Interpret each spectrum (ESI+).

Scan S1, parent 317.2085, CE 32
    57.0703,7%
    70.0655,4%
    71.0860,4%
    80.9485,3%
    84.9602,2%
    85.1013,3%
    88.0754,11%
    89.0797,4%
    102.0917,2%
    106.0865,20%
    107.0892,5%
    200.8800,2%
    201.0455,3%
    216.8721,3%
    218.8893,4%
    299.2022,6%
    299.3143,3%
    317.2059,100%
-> Fragments with one fitting formula: 106.0865 C4H12NO2+, 88.0754 C4H10NO+, 57.0703 C4H9+. Formula: undetermined. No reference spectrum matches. The spectrum may be mixed. RT 886 s.

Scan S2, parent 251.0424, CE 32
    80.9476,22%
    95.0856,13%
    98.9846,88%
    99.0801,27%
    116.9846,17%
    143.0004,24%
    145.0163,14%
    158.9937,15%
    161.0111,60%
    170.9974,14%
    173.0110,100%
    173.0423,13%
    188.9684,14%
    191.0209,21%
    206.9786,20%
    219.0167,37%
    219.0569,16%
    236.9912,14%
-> Reads as metal adduct ion. The spectrum may be mixed. RT 888 s.

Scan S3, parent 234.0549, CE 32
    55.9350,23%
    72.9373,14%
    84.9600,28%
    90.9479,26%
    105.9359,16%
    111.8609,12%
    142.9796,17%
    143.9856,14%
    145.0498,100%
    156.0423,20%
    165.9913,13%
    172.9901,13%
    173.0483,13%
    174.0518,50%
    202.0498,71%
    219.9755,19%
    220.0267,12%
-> Fragments with one fitting formula: 145.0498 C6H9O4+. Formula: undetermined. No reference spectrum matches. The spectrum may be mixed. RT 885 s.

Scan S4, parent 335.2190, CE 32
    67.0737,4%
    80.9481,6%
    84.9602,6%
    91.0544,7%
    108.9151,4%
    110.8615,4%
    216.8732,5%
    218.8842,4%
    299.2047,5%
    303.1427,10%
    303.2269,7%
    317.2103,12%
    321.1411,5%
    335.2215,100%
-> Tentative composition C18H32NaO4+. The spectrum may be mixed. RT 885 s.

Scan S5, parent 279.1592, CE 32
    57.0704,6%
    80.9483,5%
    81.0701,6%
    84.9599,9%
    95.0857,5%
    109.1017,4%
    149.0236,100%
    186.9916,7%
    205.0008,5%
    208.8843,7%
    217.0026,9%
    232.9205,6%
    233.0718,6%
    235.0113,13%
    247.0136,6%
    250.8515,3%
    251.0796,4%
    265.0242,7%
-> Likely formula C16H22O4 ([M+H]+, ion C16H23O4+). Class: Benzene and substituted derivatives. The spectrum may be mixed. RT 885 s.
Ranked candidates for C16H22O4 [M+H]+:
  Dibutyl phthalate, CCCCOC(=O)c1ccccc1C(=O)OCCCC 0.26
  O=C1CCC2(CC1)OOC1(O2)C2CC3CC(C2)CC1C3 0.18
  Diisobutyl phthalate, CC(C)COC(=O)c1ccccc1C(=O)OCC(C)C 0.07
  Octyl hydrogen phthalate, CCCCCCCCOC(=O)c1ccccc1C(=O)O 0.03
  not listed 0.46

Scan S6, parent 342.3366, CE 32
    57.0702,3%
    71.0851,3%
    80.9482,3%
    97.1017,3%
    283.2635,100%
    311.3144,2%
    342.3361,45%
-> Neutral losses: C3H9N to 283.2635. Tentatively hexadecanoylcholine, CCCCCCCCCCCCCCCC(=O)OCC[N+](C)(C)C or a related isomer (C21H44NO2, [M]+). Class: Organonitrogen compounds. The spectrum may be mixed. RT 885 s.
Ranked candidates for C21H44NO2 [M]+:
  hexadecanoylcholine, CCCCCCCCCCCCCCCC(=O)OCC[N+](C)(C)C 0.41
  not listed 0.59

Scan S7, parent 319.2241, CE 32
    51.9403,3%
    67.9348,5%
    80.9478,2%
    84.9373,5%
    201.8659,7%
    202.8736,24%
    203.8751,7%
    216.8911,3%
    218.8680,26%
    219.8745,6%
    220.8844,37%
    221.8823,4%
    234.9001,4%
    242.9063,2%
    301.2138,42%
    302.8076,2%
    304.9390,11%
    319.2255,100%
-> Neutral losses: H2O to 301.2138. Tentative composition C18H32NaO3+. Another ion of the same compound would help confirm this. RT 888 s.

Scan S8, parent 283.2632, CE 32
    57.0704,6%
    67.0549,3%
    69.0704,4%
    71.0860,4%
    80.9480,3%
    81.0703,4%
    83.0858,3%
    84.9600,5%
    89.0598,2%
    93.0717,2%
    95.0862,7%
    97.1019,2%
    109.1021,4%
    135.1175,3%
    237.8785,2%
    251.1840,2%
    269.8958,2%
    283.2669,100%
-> Fragments with one fitting formula: 95.0862 C7H11+, 71.0860 C5H11+, 57.0704 C4H9+. Formula: undetermined. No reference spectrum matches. The spectrum may be mixed. RT 884 s.

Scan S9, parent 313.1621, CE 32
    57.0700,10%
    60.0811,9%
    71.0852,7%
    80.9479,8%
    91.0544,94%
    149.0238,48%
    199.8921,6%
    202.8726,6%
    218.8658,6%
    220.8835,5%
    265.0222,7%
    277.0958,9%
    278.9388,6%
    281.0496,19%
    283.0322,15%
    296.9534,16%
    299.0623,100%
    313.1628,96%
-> Fragments with one fitting formula: 91.0544 C7H7+, 60.0811 C3H10N+, 57.0700 C4H9+. Commonly read as 91.0544 (benzyl or tropylium), though other structures fit. Formula: undetermined. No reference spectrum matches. The spectrum may be mixed. RT 884 s.

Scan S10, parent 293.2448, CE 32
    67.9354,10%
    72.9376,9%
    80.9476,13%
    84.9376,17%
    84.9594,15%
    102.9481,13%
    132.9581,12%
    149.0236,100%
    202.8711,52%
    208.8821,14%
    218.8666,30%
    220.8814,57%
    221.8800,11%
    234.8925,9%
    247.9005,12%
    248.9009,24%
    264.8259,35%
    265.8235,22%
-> Reads as inorganic or metal-containing ion. The spectrum may be mixed. RT 885 s.

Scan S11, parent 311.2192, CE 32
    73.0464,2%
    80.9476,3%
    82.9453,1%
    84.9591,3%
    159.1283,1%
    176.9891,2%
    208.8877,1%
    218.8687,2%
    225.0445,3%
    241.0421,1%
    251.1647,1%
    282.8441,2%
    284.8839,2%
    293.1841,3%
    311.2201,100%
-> Tentative composition C16H32NaO4+. A better scan would help confirm this. RT 886 s.

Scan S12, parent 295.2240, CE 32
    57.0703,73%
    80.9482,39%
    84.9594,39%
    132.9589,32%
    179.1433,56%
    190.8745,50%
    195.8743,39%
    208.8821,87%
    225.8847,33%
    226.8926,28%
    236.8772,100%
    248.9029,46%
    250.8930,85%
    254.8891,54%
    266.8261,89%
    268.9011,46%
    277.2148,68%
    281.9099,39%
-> Neutral losses: H2O to 277.2148. Fragments with one fitting formula: 57.0703 C4H9+. Formula: undetermined. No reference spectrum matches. RT 886 s.

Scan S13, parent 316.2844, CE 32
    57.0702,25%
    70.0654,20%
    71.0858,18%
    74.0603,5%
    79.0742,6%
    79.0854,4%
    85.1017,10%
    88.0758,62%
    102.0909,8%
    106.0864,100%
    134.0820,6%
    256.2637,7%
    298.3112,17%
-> Likely formula C18H37NO3 ([M+H]+, ion C18H38NO3+). The spectrum may be mixed. RT 887 s.
Ranked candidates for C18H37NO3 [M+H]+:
  N,N-bis(2-hydroxyethyl)tetradecanamide, CCCCCCCCCCCCCC(=O)N(CCO)CCO 0.25
  not listed 0.75

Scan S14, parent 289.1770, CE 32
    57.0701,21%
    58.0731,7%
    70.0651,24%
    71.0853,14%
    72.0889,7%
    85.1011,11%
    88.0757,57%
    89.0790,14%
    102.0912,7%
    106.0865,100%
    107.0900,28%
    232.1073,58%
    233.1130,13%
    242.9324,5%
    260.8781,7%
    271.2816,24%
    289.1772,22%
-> Fragments with one fitting formula: 106.0865 C4H12NO2+, 88.0757 C4H10NO+, 70.0651 C4H8N+. Commonly read as 70.0651 (proline immonium), though other structures fit. Formula: undetermined. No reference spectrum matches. The spectrum may be mixed. RT 887 s.

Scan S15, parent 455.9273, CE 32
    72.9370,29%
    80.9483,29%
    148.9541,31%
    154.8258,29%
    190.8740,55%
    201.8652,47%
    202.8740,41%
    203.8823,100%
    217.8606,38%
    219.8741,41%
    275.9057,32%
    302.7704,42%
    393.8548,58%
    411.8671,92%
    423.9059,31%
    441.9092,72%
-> Reads as inorganic or metal-containing ion. RT 885 s.

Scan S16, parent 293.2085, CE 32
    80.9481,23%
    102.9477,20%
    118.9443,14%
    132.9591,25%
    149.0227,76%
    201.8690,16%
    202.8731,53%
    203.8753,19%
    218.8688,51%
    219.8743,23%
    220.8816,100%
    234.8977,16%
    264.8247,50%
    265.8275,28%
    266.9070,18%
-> Reads as inorganic or metal-containing ion. RT 884 s.

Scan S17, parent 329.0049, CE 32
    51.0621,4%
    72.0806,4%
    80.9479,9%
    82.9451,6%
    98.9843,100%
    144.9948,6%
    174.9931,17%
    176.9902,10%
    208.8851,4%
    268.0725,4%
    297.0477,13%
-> Reads as inorganic or metal-containing ion. The spectrum may be mixed. RT 887 s.

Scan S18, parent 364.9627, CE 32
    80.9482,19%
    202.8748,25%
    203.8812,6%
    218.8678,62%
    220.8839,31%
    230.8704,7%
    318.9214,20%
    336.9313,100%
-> Reads as inorganic or metal-containing ion. The spectrum may be mixed. RT 884 s.

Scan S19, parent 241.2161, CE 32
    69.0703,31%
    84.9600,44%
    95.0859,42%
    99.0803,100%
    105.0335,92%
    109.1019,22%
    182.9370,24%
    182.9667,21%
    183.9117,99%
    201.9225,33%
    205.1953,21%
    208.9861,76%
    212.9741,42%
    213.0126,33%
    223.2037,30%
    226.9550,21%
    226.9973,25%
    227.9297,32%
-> Fragments with one fitting formula: 99.0803 C6H11O+, 95.0859 C7H11+, 69.0703 C5H9+. Formula: undetermined. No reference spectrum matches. The spectrum may be mixed. RT 885 s.

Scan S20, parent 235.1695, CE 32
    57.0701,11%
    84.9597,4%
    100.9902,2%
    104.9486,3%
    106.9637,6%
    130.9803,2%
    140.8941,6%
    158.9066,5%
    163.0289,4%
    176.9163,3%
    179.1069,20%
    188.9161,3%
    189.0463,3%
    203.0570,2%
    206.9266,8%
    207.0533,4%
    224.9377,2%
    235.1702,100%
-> Neutral losses: C4H8 to 179.1069. Fragments: 179.1069 C11H15O2+, 57.0701 C4H9+. Ion formula C15H23O2+; adduct and structure open. The spectrum may be mixed. RT 885 s.

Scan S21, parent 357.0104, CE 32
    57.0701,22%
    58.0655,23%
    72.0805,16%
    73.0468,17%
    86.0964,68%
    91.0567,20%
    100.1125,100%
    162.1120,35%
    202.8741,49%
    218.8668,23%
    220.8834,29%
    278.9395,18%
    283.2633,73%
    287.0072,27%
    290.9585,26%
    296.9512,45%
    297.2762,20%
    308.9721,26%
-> Reads as inorganic or metal-containing ion. The spectrum may be mixed. RT 887 s.

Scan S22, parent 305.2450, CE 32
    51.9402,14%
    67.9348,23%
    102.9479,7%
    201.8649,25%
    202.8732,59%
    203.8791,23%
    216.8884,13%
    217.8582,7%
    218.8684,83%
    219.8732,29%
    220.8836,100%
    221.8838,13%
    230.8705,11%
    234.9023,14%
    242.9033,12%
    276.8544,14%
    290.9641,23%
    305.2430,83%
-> Ion formula C18H34NaO2+; adduct and structure open. Another ion of the same compound would help confirm this. Some main peaks are unassigned, so the spectrum may be mixed. The spectrum may be mixed. RT 888 s.

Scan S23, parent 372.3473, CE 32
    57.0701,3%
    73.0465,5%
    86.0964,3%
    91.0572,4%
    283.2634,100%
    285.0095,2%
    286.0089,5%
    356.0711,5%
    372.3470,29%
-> Tentative composition C22H46NO3+. A better scan would help confirm this. RT 886 s.

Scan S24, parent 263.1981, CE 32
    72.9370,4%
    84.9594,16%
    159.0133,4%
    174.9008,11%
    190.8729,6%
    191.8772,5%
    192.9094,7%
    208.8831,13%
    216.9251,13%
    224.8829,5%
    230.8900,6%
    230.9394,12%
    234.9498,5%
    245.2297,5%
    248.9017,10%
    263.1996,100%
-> Reads as inorganic or metal-containing ion. RT 885 s.

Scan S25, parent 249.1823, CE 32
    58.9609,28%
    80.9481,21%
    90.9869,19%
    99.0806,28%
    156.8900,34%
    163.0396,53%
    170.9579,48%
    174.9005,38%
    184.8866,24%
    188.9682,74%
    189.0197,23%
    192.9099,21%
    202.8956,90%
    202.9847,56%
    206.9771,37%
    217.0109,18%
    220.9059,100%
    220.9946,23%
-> Reads as inorganic or metal-containing ion. The spectrum may be mixed. RT 886 s.

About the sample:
Organism: Homo sapiens
Mass spectrometer: Thermo Q Exactive HF-X Orbitrap
Material: seminal plasma
Clinical group: normal semen quality
Birth outcome: Live birth
Run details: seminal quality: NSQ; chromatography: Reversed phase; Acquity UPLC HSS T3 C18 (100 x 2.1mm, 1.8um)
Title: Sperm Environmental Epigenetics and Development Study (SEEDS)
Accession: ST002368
